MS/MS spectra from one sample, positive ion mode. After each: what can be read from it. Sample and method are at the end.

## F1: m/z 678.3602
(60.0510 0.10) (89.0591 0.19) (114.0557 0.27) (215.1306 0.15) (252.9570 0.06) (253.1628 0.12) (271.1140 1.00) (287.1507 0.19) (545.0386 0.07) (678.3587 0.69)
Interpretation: Fragments with one fitting formula: 114.0557 C5H8NO2+, 89.0591 C4H9O2+. Formula: undetermined. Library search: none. Retention time: 6.8 min.

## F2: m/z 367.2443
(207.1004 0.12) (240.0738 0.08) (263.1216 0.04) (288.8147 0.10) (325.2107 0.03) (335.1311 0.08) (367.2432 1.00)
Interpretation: Best ion formula, uncertain: C19H36NaO5+. Retention time: 6.6 min.

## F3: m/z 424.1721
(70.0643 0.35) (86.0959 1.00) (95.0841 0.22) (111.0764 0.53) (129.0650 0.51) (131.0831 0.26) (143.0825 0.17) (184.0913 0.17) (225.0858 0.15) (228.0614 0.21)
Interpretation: Fragments with one fitting formula: 129.0650 C5H9N2O2+, 86.0959 C5H12N+, 70.0643 C4H8N+. Formula: undetermined. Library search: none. Retention time: 6.5 min.

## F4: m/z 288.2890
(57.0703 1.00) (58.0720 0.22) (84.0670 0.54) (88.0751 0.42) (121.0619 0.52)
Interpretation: The ion is C17H38NO2+. Retention time: 6.5 min.
Ranked candidates for C17H34O2 [M+NH4]+: 30% FA 17:0, CCCCCCCCCCCCCCCCC(=O)O; 70% something else
Assigned peaks: m/z 57.0703 C4H9+; m/z 88.0751 C4H10NO+

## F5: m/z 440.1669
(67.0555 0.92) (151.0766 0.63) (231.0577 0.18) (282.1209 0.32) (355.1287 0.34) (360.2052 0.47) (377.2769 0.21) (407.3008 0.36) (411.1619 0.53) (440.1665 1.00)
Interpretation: Best ion formula, uncertain: C22H27NNaO7+. A better scan would help confirm this. Retention time: 6.4 min.

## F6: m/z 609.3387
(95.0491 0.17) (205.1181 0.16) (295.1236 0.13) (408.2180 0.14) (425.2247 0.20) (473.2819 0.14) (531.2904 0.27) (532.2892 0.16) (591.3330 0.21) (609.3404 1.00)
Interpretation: Mass differences fit C6H6 to 531.2904. Formula: undetermined. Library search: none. Retention time: 6.7 min.

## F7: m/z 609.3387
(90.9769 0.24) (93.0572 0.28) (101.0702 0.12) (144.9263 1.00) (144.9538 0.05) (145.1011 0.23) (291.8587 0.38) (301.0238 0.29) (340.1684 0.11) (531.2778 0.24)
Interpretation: Fragments with one fitting formula: 145.1011 C11H13+, 101.0702 C4H9N2O+. Formula: undetermined. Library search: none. Retention time: 6.5 min.

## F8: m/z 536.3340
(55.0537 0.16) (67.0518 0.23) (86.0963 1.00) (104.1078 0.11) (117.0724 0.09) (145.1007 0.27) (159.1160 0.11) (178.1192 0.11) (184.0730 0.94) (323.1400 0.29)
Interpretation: Ion C26H51NO8P+, likely [M+H]+ of C26H50NO8P; structure open. Likely class: Glycerophospholipids. Retention time: 6.7 min.
Assigned peaks: m/z 55.0537 C4H7+; m/z 86.0963 C5H12N+; m/z 104.1078 C5H14NO+; m/z 145.1007 C11H13+; m/z 159.1160 C12H15+; m/z 184.0730 C5H15NO4P+

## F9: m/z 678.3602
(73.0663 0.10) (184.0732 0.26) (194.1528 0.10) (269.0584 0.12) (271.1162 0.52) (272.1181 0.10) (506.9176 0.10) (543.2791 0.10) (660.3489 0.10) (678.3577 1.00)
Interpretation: Mass differences fit H2O to 660.3489. Formula: undetermined. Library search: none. Retention time: 6.7 min.

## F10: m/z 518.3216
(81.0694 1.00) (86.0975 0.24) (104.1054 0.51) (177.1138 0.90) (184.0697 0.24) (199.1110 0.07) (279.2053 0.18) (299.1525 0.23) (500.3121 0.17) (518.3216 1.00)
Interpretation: A weak lead: LPC 16:0, C24H50NO7P, [M+Na]+. Retention time: 6.7 min.
Assigned peaks: m/z 81.0694 C6H9+; m/z 199.1110 C14H15O+; m/z 500.3121 C24H48NNaO6P+ (H2O lost); m/z 518.3216 precursor

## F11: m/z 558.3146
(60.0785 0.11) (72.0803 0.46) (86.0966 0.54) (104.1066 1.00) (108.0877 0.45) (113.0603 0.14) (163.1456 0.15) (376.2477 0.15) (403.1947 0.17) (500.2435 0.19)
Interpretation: Best ion formula, uncertain: C26H50NNaO8P+. A better scan would help confirm this. Retention time: 6.7 min.
Assigned peaks: m/z 72.0803 C4H10N+; m/z 86.0966 C5H12N+; m/z 104.1066 C5H14NO+; m/z 113.0603 C6H9O2+; m/z 376.2477 C20H35NNaO4+ (C6H15O4P lost)

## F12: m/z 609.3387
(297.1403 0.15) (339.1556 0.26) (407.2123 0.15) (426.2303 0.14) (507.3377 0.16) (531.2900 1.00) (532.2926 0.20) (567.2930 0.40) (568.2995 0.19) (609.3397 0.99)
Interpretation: Mass differences fit C3H6 to 567.2930, C6H6 to 531.2900. Formula: undetermined. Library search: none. Retention time: 6.9 min.

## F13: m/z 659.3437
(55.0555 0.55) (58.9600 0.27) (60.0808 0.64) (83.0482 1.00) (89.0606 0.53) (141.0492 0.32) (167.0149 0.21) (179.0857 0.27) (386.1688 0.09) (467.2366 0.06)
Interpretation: Fragments with one fitting formula: 89.0606 C4H9O2+, 60.0808 C3H10N+. Formula: undetermined. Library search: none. Retention time: 6.9 min.

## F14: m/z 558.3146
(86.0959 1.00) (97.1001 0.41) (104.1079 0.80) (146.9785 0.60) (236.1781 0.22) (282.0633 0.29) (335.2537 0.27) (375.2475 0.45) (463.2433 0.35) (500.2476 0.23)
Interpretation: Best ion formula, uncertain: C26H50NNaO8P+. Likely class: Glycerophospholipids. Retention time: 6.5 min.
Assigned peaks: m/z 86.0959 C5H12N+; m/z 97.1001 C7H13+; m/z 104.1079 C5H14NO+; m/z 335.2537 C19H36NaO3+

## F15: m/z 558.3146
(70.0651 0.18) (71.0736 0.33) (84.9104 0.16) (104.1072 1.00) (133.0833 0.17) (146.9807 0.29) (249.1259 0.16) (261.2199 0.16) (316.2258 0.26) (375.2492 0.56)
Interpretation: Best ion formula, uncertain: C26H50NNaO8P+. Retention time: 6.5 min.
Assigned peaks: m/z 70.0651 C4H8N+; m/z 104.1072 C5H14NO+; m/z 146.9807 C2H5NaO4P+; m/z 316.2258 C18H31NNaO2+; m/z 375.2492 C21H36NaO4+ (C5H14NO4P lost)

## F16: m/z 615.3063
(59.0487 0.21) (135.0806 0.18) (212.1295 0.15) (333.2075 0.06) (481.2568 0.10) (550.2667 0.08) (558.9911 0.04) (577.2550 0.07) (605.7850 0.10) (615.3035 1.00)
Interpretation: Fragments with one fitting formula: 135.0806 C9H11O+, 59.0487 C3H7O+. Formula: undetermined. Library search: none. Retention time: 6.8 min.

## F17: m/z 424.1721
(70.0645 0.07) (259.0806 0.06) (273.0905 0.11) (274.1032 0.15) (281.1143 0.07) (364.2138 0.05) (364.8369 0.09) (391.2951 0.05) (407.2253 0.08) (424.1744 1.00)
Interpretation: Best ion formula, uncertain: C22H27NNaO6+. Retention time: 6.5 min.
Assigned peaks: m/z 70.0645 C4H8N+; m/z 259.0806 C12H14NNaO4+•; m/z 273.0905 C19H13O2+ (C3H14NNaO4 lost); m/z 274.1032 C13H17NNaO4+ (C9H10O2 lost); m/z 281.1143 C16H18NaO3+ (C6H9NO3 lost); m/z 424.1744 precursor

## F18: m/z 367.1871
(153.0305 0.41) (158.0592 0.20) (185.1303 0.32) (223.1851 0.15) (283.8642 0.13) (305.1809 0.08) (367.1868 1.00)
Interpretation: Best ion formula, uncertain: C21H28NaO4+. Retention time: 6.9 min.
Assigned peaks: m/z 153.0305 C9H6NaO+; m/z 367.1868 precursor

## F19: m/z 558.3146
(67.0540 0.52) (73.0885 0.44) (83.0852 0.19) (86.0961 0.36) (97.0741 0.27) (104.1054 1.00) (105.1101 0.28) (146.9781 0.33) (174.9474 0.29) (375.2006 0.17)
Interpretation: Best ion formula, uncertain: C26H50NNaO8P+. Retention time: 6.5 min.

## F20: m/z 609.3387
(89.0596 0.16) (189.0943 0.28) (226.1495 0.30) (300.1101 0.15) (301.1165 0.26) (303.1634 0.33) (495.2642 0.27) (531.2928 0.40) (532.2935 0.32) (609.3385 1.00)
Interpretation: Mass differences fit C6H6 to 531.2928. Fragments with one fitting formula: 89.0596 C4H9O2+. Formula: undetermined. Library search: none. Retention time: 6.8 min.

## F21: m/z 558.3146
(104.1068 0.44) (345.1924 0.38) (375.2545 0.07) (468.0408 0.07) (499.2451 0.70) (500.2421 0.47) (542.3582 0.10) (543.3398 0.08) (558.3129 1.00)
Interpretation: Likely the lipid PC 18:1 (C26H50NO8P, [M+Na]+). Retention time: 6.7 min.
Assigned peaks: m/z 104.1068 C5H14NO+; m/z 375.2545 C23H35O4+ (C3H15NNaO4P lost); m/z 499.2451 C23H41NaO8P+ (C3H9N lost); m/z 558.3129 precursor

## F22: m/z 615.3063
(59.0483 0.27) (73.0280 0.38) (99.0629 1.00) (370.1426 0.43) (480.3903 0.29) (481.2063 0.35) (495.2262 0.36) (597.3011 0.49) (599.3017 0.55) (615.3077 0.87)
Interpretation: Fragments with one fitting formula: 73.0280 C3H5O2+, 59.0483 C3H7O+. Formula: undetermined. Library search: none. Retention time: 6.8 min.

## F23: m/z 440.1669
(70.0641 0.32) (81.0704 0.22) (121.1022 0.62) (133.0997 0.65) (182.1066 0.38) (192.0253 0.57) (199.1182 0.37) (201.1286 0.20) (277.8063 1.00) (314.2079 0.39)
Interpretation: Best ion formula, uncertain: C22H27NNaO7+. A better scan would help confirm this. Retention time: 6.4 min.

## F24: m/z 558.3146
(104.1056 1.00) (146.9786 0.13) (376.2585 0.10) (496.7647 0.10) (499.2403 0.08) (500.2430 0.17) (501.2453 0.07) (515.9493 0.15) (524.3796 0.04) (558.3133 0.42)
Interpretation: Best ion formula, uncertain: C26H50NNaO8P+. A better scan would help confirm this. Retention time: 6.7 min.

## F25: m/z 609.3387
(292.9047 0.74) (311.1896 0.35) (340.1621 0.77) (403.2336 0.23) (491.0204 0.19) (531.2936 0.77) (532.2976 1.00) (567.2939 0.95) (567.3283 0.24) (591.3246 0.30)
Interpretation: Mass differences fit C2H2O to 567.3283, C3H6 to 567.2939, C6H6 to 531.2936. Candidate ion formulas, none certain: C31H49N2O10+ (76% of fragment height). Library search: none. Retention time: 6.5 min.

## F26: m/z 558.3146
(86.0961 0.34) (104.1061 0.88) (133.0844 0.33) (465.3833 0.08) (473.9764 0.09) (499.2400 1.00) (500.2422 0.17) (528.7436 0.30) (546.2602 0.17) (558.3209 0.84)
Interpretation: Mass differences fit C3H9N to 499.2400. Fragments with one fitting formula: 104.1061 C5H14NO+, 86.0961 C5H12N+. Formula: undetermined. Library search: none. Retention time: 6.5 min.

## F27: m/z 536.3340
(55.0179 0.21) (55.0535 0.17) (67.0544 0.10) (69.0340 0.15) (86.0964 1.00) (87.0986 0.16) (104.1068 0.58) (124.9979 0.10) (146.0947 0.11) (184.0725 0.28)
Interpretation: A weak lead: PC 18:1, C26H50NO8P, [M+H]+. Retention time: 6.5 min.
Assigned peaks: m/z 55.0179 C3H3O+; m/z 55.0535 C4H7+; m/z 67.0544 C5H7+; m/z 69.0340 C4H5O+; m/z 86.0964 C5H12N+; m/z 104.1068 C5H14NO+; m/z 184.0725 C5H15NO4P+

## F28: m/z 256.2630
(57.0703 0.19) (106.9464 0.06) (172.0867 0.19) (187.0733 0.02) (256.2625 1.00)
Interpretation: The ion is C16H34NO+. Retention time: 6.8 min.

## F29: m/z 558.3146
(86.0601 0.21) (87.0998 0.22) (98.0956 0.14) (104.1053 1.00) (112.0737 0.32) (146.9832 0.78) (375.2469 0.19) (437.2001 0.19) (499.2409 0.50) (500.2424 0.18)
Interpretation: Ion C26H50NNaO8P+, likely [M+Na]+ of C26H50NO8P; structure open. Retention time: 6.7 min.
Assigned peaks: m/z 86.0601 C4H8NO+; m/z 98.0956 C6H12N+; m/z 112.0737 C4H11NNaO+; m/z 146.9832 C4H4O4P+; m/z 499.2409 C23H41NaO8P+ (C3H9N lost)

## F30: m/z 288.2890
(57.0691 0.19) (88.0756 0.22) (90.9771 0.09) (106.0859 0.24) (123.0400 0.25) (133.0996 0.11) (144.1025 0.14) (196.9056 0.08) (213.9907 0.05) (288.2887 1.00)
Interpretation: The ion is C17H38NO2+. Retention time: 6.4 min.

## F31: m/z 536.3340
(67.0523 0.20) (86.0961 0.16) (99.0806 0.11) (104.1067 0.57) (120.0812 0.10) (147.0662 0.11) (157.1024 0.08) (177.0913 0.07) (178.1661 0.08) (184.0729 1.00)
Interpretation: A weak lead: LPC 18:2;O, C26H50NO8P, [M+H]+. Retention time: 6.7 min.
Assigned peaks: m/z 86.0961 C5H12N+; m/z 99.0806 C6H11O+; m/z 104.1067 C5H14NO+; m/z 120.0812 C8H10N+; m/z 177.0913 C11H13O2+; m/z 184.0729 C5H15NO4P+

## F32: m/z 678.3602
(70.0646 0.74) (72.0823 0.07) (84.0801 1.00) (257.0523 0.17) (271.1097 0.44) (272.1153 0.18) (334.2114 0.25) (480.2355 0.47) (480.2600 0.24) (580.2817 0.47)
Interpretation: Fragments with one fitting formula: 84.0801 C5H10N+, 70.0646 C4H8N+. Candidate ion formulas, none certain: C37H53NNaO9+ (92% of fragment height). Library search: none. Retention time: 6.9 min.

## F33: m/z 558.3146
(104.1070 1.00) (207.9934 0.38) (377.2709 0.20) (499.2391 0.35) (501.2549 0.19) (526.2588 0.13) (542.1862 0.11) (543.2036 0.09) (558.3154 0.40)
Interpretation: Best ion formula, uncertain: C26H50NNaO8P+. A better scan would help confirm this. Retention time: 6.6 min.
Assigned peaks: m/z 104.1070 C5H14NO+; m/z 501.2549 C23H43NaO8P+ (C3H7N lost); m/z 558.3154 precursor

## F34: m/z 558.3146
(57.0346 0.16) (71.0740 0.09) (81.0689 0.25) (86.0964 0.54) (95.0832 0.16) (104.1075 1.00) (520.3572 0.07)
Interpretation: Ion C26H50NNaO8P+, likely [M+Na]+ of C26H50NO8P; structure open. Likely class: Glycerophospholipids. Retention time: 6.7 min.
Assigned peaks: m/z 81.0689 C6H9+; m/z 86.0964 C5H12N+; m/z 104.1075 C5H14NO+

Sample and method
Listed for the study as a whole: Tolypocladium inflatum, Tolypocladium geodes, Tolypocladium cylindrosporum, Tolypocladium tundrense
Mass spectrometer: 6545 Q-TOF LC/MS
Preparation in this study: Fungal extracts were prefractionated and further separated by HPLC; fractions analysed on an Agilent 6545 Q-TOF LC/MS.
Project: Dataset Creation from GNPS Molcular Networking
